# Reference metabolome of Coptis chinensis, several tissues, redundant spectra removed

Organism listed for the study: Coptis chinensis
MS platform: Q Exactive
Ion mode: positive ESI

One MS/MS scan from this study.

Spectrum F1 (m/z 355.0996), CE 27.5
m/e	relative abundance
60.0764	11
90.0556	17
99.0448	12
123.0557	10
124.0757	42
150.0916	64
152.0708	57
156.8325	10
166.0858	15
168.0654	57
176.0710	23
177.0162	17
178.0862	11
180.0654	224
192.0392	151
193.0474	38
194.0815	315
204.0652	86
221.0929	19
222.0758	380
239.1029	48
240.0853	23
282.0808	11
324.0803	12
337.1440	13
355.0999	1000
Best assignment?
Precursor loses C6H10O5 to 193.0474. By mass alone: 168.0654 C8H10NO3+, 152.0708 C8H10NO2+, 150.0916 C9H12NO+, 124.0757 C7H10NO+.
